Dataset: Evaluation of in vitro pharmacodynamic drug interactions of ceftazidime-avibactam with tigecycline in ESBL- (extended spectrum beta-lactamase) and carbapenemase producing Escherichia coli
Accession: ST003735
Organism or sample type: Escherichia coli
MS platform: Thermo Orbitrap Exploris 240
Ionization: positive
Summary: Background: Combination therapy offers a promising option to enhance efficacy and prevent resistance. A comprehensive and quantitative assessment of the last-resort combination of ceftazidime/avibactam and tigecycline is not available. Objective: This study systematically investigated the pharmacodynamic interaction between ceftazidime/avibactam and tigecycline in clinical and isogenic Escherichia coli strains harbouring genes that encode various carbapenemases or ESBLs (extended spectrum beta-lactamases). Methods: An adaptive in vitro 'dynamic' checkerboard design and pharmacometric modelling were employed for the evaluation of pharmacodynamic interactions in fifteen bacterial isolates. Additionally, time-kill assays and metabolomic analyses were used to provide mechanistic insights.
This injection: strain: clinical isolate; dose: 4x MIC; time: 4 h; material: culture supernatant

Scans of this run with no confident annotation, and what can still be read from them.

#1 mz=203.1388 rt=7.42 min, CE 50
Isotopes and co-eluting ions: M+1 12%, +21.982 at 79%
strong (>30%): 86.0965 [C5H12N+ (C4H7NO3 lost)] 132.1021 [C6H14NO2+ (C3H5NO lost)]
medium (5-30%): 56.0426 128.0005
ID: Likely formula C9H18N2O3 ([M+H]+, ion C9H19N2O3+).
Structure candidates for C9H18N2O3 [M+H]+, most likely first: Ala-Ile, CCC(C)C(NC(=O)C(C)N)C(=O)O 0.30; Ala-Leu, CC(C)CC(NC(=O)C(C)N)C(=O)O 0.13; something else 0.57

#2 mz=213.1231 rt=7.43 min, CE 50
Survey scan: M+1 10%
strong (>30%): 70.0650 [C4H8N+ (C6H9NO3 lost)]
medium (5-30%): 116.0705 [C5H10NO2+ (C5H7NO lost)]
weak (<5%): 213.1235 [precursor]
ID: [M+H]+ of C10H16N2O3; a weak lead is Pro-Pro, O=C(O)C1CCCN1C(=O)C1CCCN1 or something close to it. Likely class: Carboxylic acids and derivatives.
Structure candidates for C10H16N2O3 [M+H]+, most likely first: Pro-Pro, O=C(O)C1CCCN1C(=O)C1CCCN1 0.60; something else 0.40

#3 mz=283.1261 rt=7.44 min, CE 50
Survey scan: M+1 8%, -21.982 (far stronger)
strong (>30%): 55.9488 57.8888 73.0080 95.0605 [C5H7N2+ (C6H13NaO5 lost)] 113.1106 127.0905 152.0307 [C5H7NNaO3+ (C6H13NO2 lost)] 170.0421 [C5H9NNaO4+ (C6H11NO lost)]
ID: Likely formula C11H20N2O5 ([M+Na]+, ion C11H20N2NaO5+). Likely class: Carboxylic acids and derivatives. A better scan would help confirm this.

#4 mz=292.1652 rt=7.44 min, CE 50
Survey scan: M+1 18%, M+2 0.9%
strong (>30%): 84.0807 [C5H10N+] 85.0396 [C3H5N2O+] 107.0491 [C7H7O+ (C8H15N3O2 lost)] 108.0523 136.0757 [C8H10NO+ (C7H12N2O2 lost)] 137.0791 276.1422
medium (5-30%): 85.0839 86.0431 112.0755 [C6H10NO+ (C9H12N2O2 lost)] 113.0346 [C4H5N2O2+ (C11H17NO lost)] 113.0789 146.0599 [C9H8NO+ (C6H14N2O2 lost)] 147.0634 169.0969 [C8H13N2O2+ (C7H9NO lost)] 170.1009 203.1260 248.1476
ID: Best ion formula, uncertain: C15H22N3O3+.
Structure candidates for C15H21N3O3 [M+H]+, most likely first: NCCCCC1NC(=O)C(Cc2ccc(O)cc2)NC1=O (in silico) 0.10; something else 0.90

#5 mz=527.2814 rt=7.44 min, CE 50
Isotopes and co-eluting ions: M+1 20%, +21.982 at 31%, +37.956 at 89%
strong (>30%): 70.0650 [C4H8N+]
medium (5-30%): 71.0688 72.0808 [C4H10N+] 86.0969 [C5H12N+] 127.0866 [C6H11N2O+] 155.0814 [C7H11N2O2+]
weak (<5%): 74.0802 93.8640 217.1182 [C9H17N2O4+]
ID: Best ion formula, uncertain: C23H39N6O8+. Likely class: Polypeptides.

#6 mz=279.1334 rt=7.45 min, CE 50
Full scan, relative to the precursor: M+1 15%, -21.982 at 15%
strong (>30%): 70.0650 [C4H8N+]
ID: Best ion formula, uncertain: C14H19N2O4+.
Structure candidates for C14H18N2O4 [M+H]+, most likely first: prolyltyrosine, O=C(O)C(Cc1ccc(O)cc1)NC(=O)C1CCCN1 0.44; something else 0.56

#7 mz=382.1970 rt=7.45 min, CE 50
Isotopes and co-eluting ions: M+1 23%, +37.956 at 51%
strong (>30%): 72.0806 [C4H10N+] 110.0712 [C5H8N3+] 173.1284 [C8H17N2O2+]
medium (5-30%): 56.0494 [C3H6N+] 74.0598 [C3H8NO+] 84.0443 [C4H6NO+] 86.0964 [C5H12N+] 95.0603 [C5H7N2+] 101.0709 [C4H9N2O+] 110.0967 [C7H12N+] 128.1067 [C7H14NO+] 156.0762 [C6H10N3O2+] 166.0613 [C7H8N3O2+] 178.1339 [C10H16N3+] 223.1549 251.1514 [C14H21NO3+•] 269.1609
weak (<5%): 234.1230 [C12H16N3O2+ (C6H12O4 lost)]
ID: [M+H]+ of C18H27N3O6; a weak lead is Thr-Val-Tyr, CC(C)C(NC(=O)C(N)C(C)O)C(=O)NC(Cc1ccc(O)cc1)C(=O)O or something close to it.
Structure candidates for C18H27N3O6 [M+H]+, most likely first: Thr-Val-Tyr, CC(C)C(NC(=O)C(N)C(C)O)C(=O)NC(Cc1ccc(O)cc1)C(=O)O 0.36; something else 0.64

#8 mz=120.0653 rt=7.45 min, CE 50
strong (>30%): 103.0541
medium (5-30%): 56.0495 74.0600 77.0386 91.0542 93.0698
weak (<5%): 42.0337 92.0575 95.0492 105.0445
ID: The ion is C4H10NO3+. The spectrum may be mixed.

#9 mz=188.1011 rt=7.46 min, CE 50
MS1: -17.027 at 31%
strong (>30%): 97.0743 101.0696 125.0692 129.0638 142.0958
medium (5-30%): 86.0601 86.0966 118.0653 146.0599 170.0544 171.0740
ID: Precursor loses NH3 to 171.0740, CH2O2 to 142.0958. Fragments with one fitting formula: 86.0601 C4H8NO+.

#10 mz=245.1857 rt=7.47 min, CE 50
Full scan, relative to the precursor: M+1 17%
strong (>30%): 86.0964 [C5H12N+ (C7H13NO3 lost)]
medium (5-30%): 69.0699 [C5H9+ (C7H16N2O3 lost)] 70.0651 [C4H8N+ (C8H17NO3 lost)]
weak (<5%): 84.0443 [C4H6NO+ (C8H19NO2 lost)] 98.0601 181.0983 204.1996
ID: [M+H]+ of C12H24N2O3; a weak lead is H-Leu-Ile-OH, CCC(C)C(NC(=O)C(N)CC(C)C)C(=O)O or something close to it. Likely class: Carboxylic acids and derivatives.

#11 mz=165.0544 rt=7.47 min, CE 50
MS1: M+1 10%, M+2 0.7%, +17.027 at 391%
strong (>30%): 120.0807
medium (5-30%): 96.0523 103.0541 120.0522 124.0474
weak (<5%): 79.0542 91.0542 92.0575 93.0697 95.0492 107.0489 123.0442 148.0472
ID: Fragments with one fitting formula: 103.0541 C8H7+.

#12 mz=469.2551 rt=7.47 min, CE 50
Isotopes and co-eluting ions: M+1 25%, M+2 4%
strong (>30%): 70.0651 [C4H8N+]
medium (5-30%): 60.0555 71.0684 72.0807 [C4H10N+] 127.0865 [C6H11N2O+] 155.0819 [C7H11N2O2+] 187.1076 [C8H15N2O3+] 229.8333 280.9798
ID: [M+H]+ of C24H32N6O4; a weak lead is Arg-Phe-Phe, NC(N)=NCCCC(N)C(=O)NC(Cc1ccccc1)C(=O)NC(Cc1ccccc1)C(=O)O or something close to it. A better scan would help confirm this.
Structure candidates for C24H32N6O4 [M+H]+, most likely first: Arg-Phe-Phe, NC(N)=NCCCC(N)C(=O)NC(Cc1ccccc1)C(=O)NC(Cc1ccccc1)C(=O)O 0.36; Phe-Arg-Phe, NC(N)=NCCCC(NC(=O)C(N)Cc1ccccc1)C(=O)NC(Cc1ccccc1)C(=O)O 0.05; something else 0.59

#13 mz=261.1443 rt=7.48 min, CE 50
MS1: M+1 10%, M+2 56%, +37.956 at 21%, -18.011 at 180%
strong (>30%): 84.0443 [C4H6NO+ (C7H15NO4 lost)] 86.0963 [C5H12N+ (C6H9NO5 lost)]
medium (5-30%): 69.0046 69.8920 70.0650 [C4H8N+ (C7H13NO5 lost)] 102.0546 [C4H8NO2+ (C7H13NO3 lost)] 132.1019 [C6H14NO2+ (C5H7NO3 lost)] 197.1291 [C10H17N2O2+ (CH2O2 + H2O lost)]
ID: [M+H]+ of C11H20N2O5; a weak lead is Glu-Leu, CC(C)CC(NC(=O)C(N)CCC(=O)O)C(=O)O or something close to it. Likely class: Carboxylic acids and derivatives.
Structure candidates for C11H20N2O5 [M+H]+, most likely first: Glu-Leu, CC(C)CC(NC(=O)C(N)CCC(=O)O)C(=O)O 0.44; glutamylisoleucine, CCC(C)C(NC(=O)C(N)CCC(=O)O)C(=O)O 0.04; something else 0.52

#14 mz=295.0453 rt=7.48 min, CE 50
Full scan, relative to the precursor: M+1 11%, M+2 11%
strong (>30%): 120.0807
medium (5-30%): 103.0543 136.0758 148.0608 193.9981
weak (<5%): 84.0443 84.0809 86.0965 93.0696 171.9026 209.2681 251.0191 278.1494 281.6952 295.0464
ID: Fragments with one fitting formula: 103.0543 C8H7+.

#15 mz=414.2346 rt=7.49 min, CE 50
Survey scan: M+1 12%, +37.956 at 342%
strong (>30%): 70.0650 [C4H8N+] 127.0861 [C6H11N2O+]
medium (5-30%): 72.0808 [C4H10N+] 84.0813 [C5H10N+] 143.1182 [C7H15N2O+] 155.0815 [C7H11N2O2+] 187.1080 [C8H15N2O3+] 244.1295 [C10H18N3O4+ (C8H14N2O2 lost)]
ID: [M+H]+ of C18H31N5O6; a weak lead is CC(N)C(=O)NC(C(=O)NCC(=O)N1CCCC1C(=O)NC(C)C(=O)O)C(C)C or something close to it.
Structure candidates for C18H31N5O6 [M+H]+, most likely first: CC(N)C(=O)NC(C(=O)NCC(=O)N1CCCC1C(=O)NC(C)C(=O)O)C(C)C 0.39; CC(NC(=O)C1CCCN1C(=O)CNC(=O)C(C)NC(=O)C(N)C(C)C)C(=O)O (in silico) 0.03; something else 0.58

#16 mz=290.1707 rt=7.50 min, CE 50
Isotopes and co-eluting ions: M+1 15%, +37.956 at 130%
strong (>30%): 72.0807 [C4H10N+] 74.0600 [C3H8NO+] 128.1071 [C7H14NO+ (C5H10N2O4 lost)] 173.1284 [C8H17N2O2+ (C4H7NO3 lost)]
medium (5-30%): 55.0543 [C4H7+] 56.0495 [C3H6N+] 58.0653 [C3H8N+] 84.0446 [C4H6NO+] 101.0707 [C4H9N2O+ (C8H15NO4 lost)] 110.0962 [C7H12N+ (C5H12N2O5 lost)] 129.1026 [C6H13N2O+ (C6H11NO4 lost)]
ID: [M+H]+ of C12H23N3O5; a weak lead is Thr-Val-Ala, CC(NC(=O)C(NC(=O)C(N)C(C)O)C(C)C)C(=O)O or something close to it.
Structure candidates for C12H23N3O5 [M+H]+, most likely first: Thr-Val-Ala, CC(NC(=O)C(NC(=O)C(N)C(C)O)C(C)C)C(=O)O 0.61; something else 0.39

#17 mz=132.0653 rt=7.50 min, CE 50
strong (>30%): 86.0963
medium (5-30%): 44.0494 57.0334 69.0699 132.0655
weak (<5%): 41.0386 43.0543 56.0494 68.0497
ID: The ion is C5H10NO3+. Some main peaks are unassigned, so the spectrum may be mixed. The spectrum may be mixed.

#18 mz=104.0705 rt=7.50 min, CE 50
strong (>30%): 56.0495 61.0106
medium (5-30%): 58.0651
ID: Likely formula C4H9NO2 ([M+H]+, ion C4H10NO2+). Some main peaks are unassigned, so the spectrum may be mixed. The spectrum may be mixed.

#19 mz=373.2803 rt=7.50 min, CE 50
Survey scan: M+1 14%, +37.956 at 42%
strong (>30%): 84.0807 [C5H10N+] 129.1025 [C6H13N2O+]
medium (5-30%): 70.0653 [C4H8N+] 86.0965 [C5H12N+] 188.2227 197.1643 [C11H21N2O+ (C7H16N2O3 lost)]
weak (<5%): 75.9407 193.8900 361.9743
ID: [M+H]+ of C18H36N4O4; a weak lead is Leu-Lys-Leu, CC(C)CC(N)C(=O)NC(CCCCN)C(=O)NC(CC(C)C)C(=O)O or something close to it. Likely class: Polypeptides.

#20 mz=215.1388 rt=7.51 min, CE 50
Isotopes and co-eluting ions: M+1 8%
strong (>30%): 70.0650 [C4H8N+ (C6H11NO3 lost)]
weak (<5%): 72.0807 [C4H10N+ (C6H9NO3 lost)] 116.0708 215.1387 [precursor]
ID: [M+H]+ of C10H18N2O3; probably H-Pro-Val-OH, CC(C)C(NC(=O)C1CCCN1)C(=O)O or a near isomer.
Structure candidates for C10H18N2O3 [M+H]+, most likely first: H-Pro-Val-OH, CC(C)C(NC(=O)C1CCCN1)C(=O)O 0.78; something else 0.22

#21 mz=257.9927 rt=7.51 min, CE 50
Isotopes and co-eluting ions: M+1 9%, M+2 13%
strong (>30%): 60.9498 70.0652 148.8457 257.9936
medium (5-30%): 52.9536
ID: Reads as inorganic or metal-containing ion.

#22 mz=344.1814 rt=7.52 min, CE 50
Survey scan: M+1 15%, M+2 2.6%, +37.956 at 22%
strong (>30%): 70.0650 [C4H8N+]
medium (5-30%): 72.0807 [C4H10N+] 169.1335 [C9H17N2O+ (C6H9NO5 lost)]
weak (<5%): 148.0606 197.1279 247.1301
ID: [M+H]+ of C15H25N3O6; probably Pro-Val-Glu, CC(C)C(NC(=O)C1CCCN1)C(=O)NC(CCC(=O)O)C(=O)O or a near isomer.
Structure candidates for C15H25N3O6 [M+H]+, most likely first: Pro-Val-Glu, CC(C)C(NC(=O)C1CCCN1)C(=O)NC(CCC(=O)O)C(=O)O 0.73; something else 0.27

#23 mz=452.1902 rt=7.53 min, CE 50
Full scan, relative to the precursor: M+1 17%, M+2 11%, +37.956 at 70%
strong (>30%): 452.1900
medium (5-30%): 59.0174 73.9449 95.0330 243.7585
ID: The ion is C18H31KN5O6+. Another ion of the same compound would help confirm this.

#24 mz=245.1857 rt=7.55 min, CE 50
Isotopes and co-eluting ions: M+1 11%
strong (>30%): 86.0963 [C5H12N+ (C7H13NO3 lost)]
medium (5-30%): 69.0698 [C5H9+ (C7H16N2O3 lost)] 70.0652 [C4H8N+ (C8H17NO3 lost)]
weak (<5%): 98.0962 100.0266 234.9463
ID: [M+H]+ of C12H24N2O3; a weak lead is H-Leu-Ile-OH, CCC(C)C(NC(=O)C(N)CC(C)C)C(=O)O or something close to it.

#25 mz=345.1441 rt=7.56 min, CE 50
strong (>30%): 70.0650 [C4H8N+] 71.0683 136.0755 [C8H10NO+]
medium (5-30%): 72.0807 [C4H10N+] 73.0842 91.0541 [C7H7+] 119.0492 [C8H7O+] 169.1330 170.1372
weak (<5%): 148.0609 248.1313
ID: [M+H]+ of C18H20N2O5; probably Tyr-Tyr, NC(Cc1ccc(O)cc1)C(=O)NC(Cc1ccc(O)cc1)C(=O)O or a near isomer. The spectrum may be mixed.
Structure candidates for C18H20N2O5 [M+H]+, most likely first: Tyr-Tyr, NC(Cc1ccc(O)cc1)C(=O)NC(Cc1ccc(O)cc1)C(=O)O 0.77; something else 0.23
